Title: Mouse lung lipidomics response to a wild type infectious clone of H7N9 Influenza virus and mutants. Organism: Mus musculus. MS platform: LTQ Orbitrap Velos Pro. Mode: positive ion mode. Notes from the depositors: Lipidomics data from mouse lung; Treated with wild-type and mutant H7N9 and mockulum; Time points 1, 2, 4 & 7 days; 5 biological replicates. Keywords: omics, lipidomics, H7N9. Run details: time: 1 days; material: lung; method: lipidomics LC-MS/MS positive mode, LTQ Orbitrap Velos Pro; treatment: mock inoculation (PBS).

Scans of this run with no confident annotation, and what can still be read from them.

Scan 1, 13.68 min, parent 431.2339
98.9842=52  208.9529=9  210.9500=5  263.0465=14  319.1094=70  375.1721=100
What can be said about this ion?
Mass differences fit C4H8 to 375.1721. Candidate ion formulas, none certain: C25H36O4P+ (score 0.33, explains 75%). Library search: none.

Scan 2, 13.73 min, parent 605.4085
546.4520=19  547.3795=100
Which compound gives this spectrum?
Candidate ion formulas, none certain: C41H53N2O2+ (score 0.14, explains 56%). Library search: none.

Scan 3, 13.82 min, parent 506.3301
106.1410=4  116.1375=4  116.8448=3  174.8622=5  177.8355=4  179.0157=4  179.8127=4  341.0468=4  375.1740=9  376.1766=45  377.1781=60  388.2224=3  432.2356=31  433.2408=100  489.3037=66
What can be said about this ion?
Mass differences fit NH3 to 489.3037. No confident formula. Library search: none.

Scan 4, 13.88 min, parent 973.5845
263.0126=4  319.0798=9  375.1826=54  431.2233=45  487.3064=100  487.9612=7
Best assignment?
Ion formula probably C58H87O8P2+. Another ion of the same compound would help confirm this.

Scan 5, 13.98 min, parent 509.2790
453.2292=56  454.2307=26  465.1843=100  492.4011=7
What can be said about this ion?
Ion formula probably C29H43NaO4P+. Another ion of the same compound would help confirm this.

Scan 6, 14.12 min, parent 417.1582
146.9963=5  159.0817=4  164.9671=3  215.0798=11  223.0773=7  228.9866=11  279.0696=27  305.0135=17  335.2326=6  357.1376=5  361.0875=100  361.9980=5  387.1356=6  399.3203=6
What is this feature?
Ion formula probably C19H31O6P2+. This scan alone may not settle the call. Some main peaks are unassigned, so the spectrum may be mixed.

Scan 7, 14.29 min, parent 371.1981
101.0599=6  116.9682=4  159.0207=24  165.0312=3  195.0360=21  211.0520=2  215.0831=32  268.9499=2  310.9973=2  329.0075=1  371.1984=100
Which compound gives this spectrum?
Reads as metal adduct ion. Confidence 0.51.

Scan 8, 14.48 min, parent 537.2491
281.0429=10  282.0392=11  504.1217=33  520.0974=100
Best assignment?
Reads as siloxane background ion. This scan alone may not settle the call. Confidence 0.93.

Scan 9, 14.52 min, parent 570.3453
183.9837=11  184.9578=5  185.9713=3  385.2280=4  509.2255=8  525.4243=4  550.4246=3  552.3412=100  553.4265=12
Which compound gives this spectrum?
The ion is C30H51NO7P+. What was isolated is the M+2 isotope of that ion.

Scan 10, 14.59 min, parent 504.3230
91.0543=4(C7H7+)  93.0701=3  95.0857=5(C7H11+)  97.0645=3  104.1069=8  105.0705=3  107.0860=4(C8H11+)  109.1008=4(C8H13+)  119.0857=6(C9H11+)  121.1010=5(C9H13+)  123.0802=3  129.0551=4  131.0857=4(C10H11+)  133.1014=4  147.1164=4(C11H15+)  157.1008=3  203.1803=8(C15H23+)  204.1816=5  332.2893=3  361.2732=23  362.2768=19  363.2802=100  375.1722=40(C21H28O4P+ loss of C8H19N)  431.2345=41(C25H36O4P+ loss of C4H11N)  444.2586=5  487.2982=13(C29H44O4P+ loss of NH3)
Best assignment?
Ion formula probably C29H47NO4P+. Confidence 0.67.
Chance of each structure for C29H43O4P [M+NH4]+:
CC(C)(C)c1cc2c(c(C(C)(C)C)c1)OP(=O)(O)Oc1c(cc(C(C)(C)C)cc1C(C)(C)C)C2, p=0.38
COP1(=O)Oc2c(cc(C(C)(C)C)cc2C(C)(C)C)-c2cc(C(C)(C)C)cc(C(C)(C)C)c2O1, p=0.04
none of these, p=0.58

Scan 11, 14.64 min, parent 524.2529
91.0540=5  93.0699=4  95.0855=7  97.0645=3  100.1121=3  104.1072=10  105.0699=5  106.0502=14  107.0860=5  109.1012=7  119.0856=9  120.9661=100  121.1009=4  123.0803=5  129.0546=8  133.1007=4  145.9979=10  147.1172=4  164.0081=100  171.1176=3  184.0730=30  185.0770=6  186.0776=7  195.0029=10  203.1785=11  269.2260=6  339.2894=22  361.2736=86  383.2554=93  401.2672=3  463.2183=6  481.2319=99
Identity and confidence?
By mass alone: 129.0546 C6H9O3+, 123.0803 C8H11O+, 119.0856 C9H11+, 109.1012 C8H13+, 106.0502 C3H8NO3+, 104.1072 C5H14NO+, 95.0855 C7H11+, 91.0540 C7H7+. No confident formula. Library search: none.

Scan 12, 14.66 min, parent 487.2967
135.0201=7(C4H8O3P+)  176.9925=7  319.1088=24(C17H20O4P+ loss of C12H24)  375.1719=100(C21H28O4P+ loss of C8H16)  431.1318=4  431.2348=8(C25H36O4P+ loss of C4H8)
Best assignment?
C29H44O4P+; most likely C29H43O4P as [M+H]+. No structure assigned. Likely class: Organic phosphoric acids and derivatives. Confidence 0.90.
Chance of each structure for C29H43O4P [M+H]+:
CC(C)(C)c1cc2c(c(C(C)(C)C)c1)OP(=O)(O)Oc1c(cc(C(C)(C)C)cc1C(C)(C)C)C2, p=0.32
CC(C)(C)c1ccc2c(C(C)(C)C)c1Cc1c(C(C)(C)C)ccc(c1C(C)(C)C)OP(=O)(O)O2, p=0.04
COP1(=O)Oc2c(cc(C(C)(C)C)cc2C(C)(C)C)-c2cc(C(C)(C)C)cc(C(C)(C)C)c2O1, p=0.04
CC(C)(C)c1cc2c(c(C(C)(C)C)c1)Cc1c(cc(C(C)(C)C)cc1C(C)(C)C)OP(=O)(O)O2, p=0.04
none of these, p=0.56

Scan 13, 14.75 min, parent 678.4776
121.0646=18(C8H9O+)  131.0702=7(C6H11O3+)  133.0858=100(C6H13O3+)  135.0803=3  147.0802=13(C10H11O+)  149.0959=7(C10H13O+)  163.1118=4  165.0908=19(C10H13O2+)  175.0962=4  177.1120=17(C8H17O4+)  184.0747=3  191.1062=5(C12H15O2+)  193.1220=3  209.1165=10(C12H17O3+)  221.1385=4  235.1329=3  247.2052=51(C17H27O+)  273.2210=6(C19H29O+)  291.2317=69(C19H31O2+)  317.2490=4  335.2573=3
Identity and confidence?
Tentatively CCCCCCCCCc1ccc(OCCOCCOCCOCCOCCOCCOCCOCCOCCOCCO)cc1 or a related isomer (C35H64O11, [M+NH4]+). Likely class: Phenol ethers. Confidence 0.53.
Chance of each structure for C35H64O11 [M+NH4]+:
CCCCCCCCCc1ccc(OCCOCCOCCOCCOCCOCCOCCOCCOCCOCCO)cc1, p=0.18
CC(C)CC(C)CC(C)c1ccc(OCCOCCOCCOCCOCCOCCOCCOCCOCCOCCO)cc1, p=0.06
CCC(C)CCC(CC)c1ccc(OCCOCCOCCOCCOCCOCCOCCOCCOCCOCCO)cc1, p=0.06
CCCCCCC(C)(C)c1ccc(OCCOCCOCCOCCOCCOCCOCCOCCOCCOCCO)cc1, p=0.04
CC(C)CCCCCCc1ccc(OCCOCCOCCOCCOCCOCCOCCOCCOCCOCCO)cc1, p=0.03
none of these, p=0.63

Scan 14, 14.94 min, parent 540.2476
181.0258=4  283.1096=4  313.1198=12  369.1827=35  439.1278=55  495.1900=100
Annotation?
Mass differences fit C2H7N to 495.1900. Candidate ion formulas, none certain: C28H40NNaO6P+ (score 0.17, explains 97%). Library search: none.

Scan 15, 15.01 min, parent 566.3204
104.1070=53(C5H14NO+)  146.9817=5(C2H5NaO4P+)  507.2476=100(C25H41NaO7P+ loss of C3H9N)  566.3215=10(C28H50NNaO7P+ precursor)
What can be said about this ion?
Probably LPC 20:4, C28H50NO7P, as [M+Na]+. Confidence 0.89.

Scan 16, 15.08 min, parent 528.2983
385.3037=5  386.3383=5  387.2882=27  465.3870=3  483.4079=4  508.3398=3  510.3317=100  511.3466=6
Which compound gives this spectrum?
Ion formula probably C27H45NO7P+. What was isolated is the M+2 isotope of that ion.
